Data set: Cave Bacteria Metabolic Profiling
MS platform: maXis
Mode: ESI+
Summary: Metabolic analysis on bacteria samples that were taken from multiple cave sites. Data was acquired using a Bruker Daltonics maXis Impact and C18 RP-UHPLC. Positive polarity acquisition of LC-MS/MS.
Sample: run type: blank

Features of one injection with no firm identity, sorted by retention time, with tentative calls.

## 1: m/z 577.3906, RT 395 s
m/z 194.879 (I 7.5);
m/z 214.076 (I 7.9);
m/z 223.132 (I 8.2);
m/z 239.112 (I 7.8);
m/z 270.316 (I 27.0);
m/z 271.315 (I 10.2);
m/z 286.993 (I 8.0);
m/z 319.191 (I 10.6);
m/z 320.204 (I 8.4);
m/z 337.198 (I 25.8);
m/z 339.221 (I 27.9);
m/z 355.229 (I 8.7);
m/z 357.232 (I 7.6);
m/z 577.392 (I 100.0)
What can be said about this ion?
No confident formula. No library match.

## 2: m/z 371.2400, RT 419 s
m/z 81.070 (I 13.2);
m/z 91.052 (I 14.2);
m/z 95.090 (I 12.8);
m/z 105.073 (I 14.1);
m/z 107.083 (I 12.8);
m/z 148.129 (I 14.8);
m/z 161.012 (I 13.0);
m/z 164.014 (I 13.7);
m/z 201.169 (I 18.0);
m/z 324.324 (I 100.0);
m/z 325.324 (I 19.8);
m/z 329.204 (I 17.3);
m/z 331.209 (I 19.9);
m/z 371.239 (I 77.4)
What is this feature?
No confident formula. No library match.

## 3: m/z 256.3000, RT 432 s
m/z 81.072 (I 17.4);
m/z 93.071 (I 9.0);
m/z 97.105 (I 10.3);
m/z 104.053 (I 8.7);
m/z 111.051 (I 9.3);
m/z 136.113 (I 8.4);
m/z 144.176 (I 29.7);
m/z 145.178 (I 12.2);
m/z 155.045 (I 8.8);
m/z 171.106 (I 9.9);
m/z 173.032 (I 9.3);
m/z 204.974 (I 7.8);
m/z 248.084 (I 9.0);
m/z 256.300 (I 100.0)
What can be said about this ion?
Best ion formula, uncertain: C17H38N+.

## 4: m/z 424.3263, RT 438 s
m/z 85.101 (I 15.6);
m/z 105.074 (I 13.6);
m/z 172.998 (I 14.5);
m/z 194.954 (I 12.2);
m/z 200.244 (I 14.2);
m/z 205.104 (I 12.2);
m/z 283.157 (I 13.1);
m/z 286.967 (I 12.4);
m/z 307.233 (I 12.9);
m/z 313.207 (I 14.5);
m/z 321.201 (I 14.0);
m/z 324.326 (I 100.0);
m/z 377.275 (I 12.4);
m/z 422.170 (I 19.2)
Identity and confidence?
Fragments with one fitting formula: 85.101 C6H13+. No confident formula. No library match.

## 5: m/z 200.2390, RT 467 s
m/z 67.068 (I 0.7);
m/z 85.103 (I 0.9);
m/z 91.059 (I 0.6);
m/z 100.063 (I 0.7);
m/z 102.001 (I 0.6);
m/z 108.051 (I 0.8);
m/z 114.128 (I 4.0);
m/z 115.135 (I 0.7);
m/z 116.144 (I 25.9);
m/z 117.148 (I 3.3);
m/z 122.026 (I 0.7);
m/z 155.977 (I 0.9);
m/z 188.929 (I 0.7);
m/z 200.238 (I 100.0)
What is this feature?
Fragments with one fitting formula: 116.144 C7H18N+, 114.128 C7H16N+. Tentative formulas, best first: C13H30N+ (35% of fragment height). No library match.

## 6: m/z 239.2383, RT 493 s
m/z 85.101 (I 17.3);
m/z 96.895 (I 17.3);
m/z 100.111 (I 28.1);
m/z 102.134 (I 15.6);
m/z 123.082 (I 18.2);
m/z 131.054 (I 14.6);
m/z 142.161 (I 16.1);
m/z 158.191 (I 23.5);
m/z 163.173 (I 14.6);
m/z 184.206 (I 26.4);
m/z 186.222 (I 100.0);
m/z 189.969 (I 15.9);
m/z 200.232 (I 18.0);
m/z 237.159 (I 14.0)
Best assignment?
Fragments with one fitting formula: 85.101 C6H13+. No confident formula. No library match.

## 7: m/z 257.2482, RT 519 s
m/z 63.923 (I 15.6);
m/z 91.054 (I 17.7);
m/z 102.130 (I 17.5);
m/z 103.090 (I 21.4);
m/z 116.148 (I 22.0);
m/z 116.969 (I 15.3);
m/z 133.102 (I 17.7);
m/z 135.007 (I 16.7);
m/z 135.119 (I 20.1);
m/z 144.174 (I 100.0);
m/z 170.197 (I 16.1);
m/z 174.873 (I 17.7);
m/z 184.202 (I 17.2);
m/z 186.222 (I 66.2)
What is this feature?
No confident formula. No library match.

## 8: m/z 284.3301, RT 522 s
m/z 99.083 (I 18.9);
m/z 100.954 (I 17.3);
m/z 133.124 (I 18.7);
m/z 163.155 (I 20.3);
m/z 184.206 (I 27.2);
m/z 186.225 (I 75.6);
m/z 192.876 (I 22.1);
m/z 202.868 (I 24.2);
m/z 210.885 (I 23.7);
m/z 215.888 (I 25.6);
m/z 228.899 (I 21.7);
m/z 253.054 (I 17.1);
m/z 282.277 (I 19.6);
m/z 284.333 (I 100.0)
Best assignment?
No confident formula. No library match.

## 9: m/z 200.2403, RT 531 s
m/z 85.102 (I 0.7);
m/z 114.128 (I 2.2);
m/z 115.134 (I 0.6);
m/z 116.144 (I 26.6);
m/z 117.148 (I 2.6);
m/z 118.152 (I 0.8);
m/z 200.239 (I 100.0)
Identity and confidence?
Fragments with one fitting formula: 116.144 C7H18N+. No confident formula. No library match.

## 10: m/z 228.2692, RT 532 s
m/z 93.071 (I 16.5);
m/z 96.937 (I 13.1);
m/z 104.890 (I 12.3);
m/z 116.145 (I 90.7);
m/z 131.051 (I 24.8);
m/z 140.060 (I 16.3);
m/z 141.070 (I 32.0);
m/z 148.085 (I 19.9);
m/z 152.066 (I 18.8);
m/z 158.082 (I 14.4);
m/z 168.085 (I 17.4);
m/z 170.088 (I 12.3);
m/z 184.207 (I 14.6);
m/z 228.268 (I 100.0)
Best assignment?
Best ion formula, uncertain: C15H34N+. The call may need more than this one scan. Much of the strong signal is not assigned to this ion.

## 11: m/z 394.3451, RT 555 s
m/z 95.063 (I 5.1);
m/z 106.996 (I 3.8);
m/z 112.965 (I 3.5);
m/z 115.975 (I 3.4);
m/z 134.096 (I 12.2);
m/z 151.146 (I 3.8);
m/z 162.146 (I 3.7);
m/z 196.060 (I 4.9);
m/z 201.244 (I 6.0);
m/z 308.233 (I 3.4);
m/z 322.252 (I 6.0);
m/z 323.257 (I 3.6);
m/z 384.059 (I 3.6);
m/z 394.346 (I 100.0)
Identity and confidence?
Best ion formula, uncertain: C28H44N+. A better scan would help confirm this.

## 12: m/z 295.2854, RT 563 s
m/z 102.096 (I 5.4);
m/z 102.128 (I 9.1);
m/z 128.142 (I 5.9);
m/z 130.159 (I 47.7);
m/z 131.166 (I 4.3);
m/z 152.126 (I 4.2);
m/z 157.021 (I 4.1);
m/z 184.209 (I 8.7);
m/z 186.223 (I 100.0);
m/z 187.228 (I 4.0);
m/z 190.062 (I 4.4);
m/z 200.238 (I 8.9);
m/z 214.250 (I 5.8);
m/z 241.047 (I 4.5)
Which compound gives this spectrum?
Fragments with one fitting formula: 130.159 C8H20N+, 128.142 C8H18N+, 102.128 C6H16N+. Tentative formulas, best first: C17H35N4+ (45% of fragment height). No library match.

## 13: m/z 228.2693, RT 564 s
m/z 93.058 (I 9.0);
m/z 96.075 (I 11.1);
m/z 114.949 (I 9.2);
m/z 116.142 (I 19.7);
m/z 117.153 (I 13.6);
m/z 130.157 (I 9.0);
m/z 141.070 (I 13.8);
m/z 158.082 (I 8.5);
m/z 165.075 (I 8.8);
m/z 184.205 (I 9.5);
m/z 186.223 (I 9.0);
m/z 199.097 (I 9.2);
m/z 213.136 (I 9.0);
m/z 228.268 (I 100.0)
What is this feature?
Best ion formula, uncertain: C15H34N+.

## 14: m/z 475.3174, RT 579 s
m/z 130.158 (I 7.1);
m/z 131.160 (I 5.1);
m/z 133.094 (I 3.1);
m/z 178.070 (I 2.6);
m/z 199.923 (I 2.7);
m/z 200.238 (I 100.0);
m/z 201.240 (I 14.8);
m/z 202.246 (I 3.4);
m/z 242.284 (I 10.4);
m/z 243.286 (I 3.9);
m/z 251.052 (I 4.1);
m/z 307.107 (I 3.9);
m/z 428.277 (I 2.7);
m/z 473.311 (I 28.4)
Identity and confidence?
Fragments with one fitting formula: 130.158 C8H20N+. Tentative formulas, best first: C27H43N2O5+ (54% of fragment height). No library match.

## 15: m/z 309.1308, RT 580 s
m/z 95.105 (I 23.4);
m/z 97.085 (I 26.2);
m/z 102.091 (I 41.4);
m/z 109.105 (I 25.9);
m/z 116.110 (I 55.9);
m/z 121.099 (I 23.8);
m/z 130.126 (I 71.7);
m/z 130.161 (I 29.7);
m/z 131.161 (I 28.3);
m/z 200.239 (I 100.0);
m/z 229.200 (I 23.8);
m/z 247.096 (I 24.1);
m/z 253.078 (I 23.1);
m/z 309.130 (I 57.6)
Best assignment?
No confident formula. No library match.
